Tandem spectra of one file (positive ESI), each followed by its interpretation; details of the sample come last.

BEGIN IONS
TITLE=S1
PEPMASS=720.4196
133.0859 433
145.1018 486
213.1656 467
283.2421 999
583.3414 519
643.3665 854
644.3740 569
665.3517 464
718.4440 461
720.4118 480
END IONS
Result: Tentative composition C35H62NO14+. This ion alone may not settle the call. tR 6.6 min.

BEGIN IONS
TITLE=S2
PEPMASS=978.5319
157.1028 533
683.3762 602
743.4054 470 C34H63O17+
901.4857 645 C41H75NO20+•
923.4401 665
923.4963 521
975.6205 999
976.5692 563
976.6386 509
978.5261 995 C47H80NO20+ (precursor)
END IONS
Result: Tentative composition C47H80NO20+. This ion alone may not settle the call. (p = 0.75). tR 6.6 min.

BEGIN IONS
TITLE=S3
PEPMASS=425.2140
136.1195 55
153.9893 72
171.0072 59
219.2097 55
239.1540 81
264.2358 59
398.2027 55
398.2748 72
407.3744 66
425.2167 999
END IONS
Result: Tentative composition C20H34NaO8+. tR 6.7 min.

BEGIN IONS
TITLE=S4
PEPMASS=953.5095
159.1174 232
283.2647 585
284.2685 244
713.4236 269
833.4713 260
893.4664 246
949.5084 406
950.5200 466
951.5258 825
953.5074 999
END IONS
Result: By mass alone: 159.1174 C12H15+. No confident formula. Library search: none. tR 7.0 min.

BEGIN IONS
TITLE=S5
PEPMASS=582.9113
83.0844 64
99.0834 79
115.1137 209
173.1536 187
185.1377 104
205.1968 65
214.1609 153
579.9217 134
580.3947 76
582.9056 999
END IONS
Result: By mass alone: 173.1536 C10H21O2+, 83.0844 C6H11+. No confident formula. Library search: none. tR 8.5 min.

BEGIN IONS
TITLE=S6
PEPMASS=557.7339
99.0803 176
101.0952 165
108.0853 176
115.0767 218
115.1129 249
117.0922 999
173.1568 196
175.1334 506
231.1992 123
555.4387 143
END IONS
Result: No confident formula. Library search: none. tR 8.6 min.

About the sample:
Organism or sample type: Homo sapiens
Acquired on: maXis
Study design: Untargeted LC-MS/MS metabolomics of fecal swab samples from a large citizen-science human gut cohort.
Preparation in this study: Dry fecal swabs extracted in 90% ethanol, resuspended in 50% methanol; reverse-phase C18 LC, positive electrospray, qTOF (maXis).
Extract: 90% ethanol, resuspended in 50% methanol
Clinical group: healthy
Material: feces
Title: AmericanGut3K dataset
Keywords: Fecal
